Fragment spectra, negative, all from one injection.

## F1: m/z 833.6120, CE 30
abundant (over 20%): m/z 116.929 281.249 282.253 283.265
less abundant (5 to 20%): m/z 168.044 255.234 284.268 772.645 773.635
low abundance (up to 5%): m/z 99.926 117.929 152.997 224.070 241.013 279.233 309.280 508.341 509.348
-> [M+HCOO]- of PC 36:1, C44H86NO8P. The selected precursor is its M+1 isotope peak. The spectrum may be mixed. RT 431 s.

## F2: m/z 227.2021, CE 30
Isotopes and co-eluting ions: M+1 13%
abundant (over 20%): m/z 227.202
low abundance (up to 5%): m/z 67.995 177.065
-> Best ion formula, uncertain: C14H27O2-. This scan alone may not settle the call. RT 439 s.

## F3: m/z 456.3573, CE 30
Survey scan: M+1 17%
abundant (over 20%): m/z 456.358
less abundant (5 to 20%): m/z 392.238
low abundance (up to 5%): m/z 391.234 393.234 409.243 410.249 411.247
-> Ion formula C30H47O3-; adduct and structure open. The selected precursor is its M+1 isotope peak. RT 439 s.

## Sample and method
Acquired on: Thermo Orbitrap Exploris 120
Study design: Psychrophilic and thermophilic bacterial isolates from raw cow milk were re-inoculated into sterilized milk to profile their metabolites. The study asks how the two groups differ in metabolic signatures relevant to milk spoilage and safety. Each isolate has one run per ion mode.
Preparation in this study: Milk culture extracted with methanol and methyl tert-butyl ether, filtered 0.22 um; reversed-phase UHPLC (HSS T3) on Orbitrap, full scan m/z 70-1050, positive and negative ESI; Compound Discoverer.
Group: thermophile
Treatment: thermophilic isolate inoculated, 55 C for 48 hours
Material: sterilized milk culture
Method: negative ion mode
Strain: isolate GR1
Dataset: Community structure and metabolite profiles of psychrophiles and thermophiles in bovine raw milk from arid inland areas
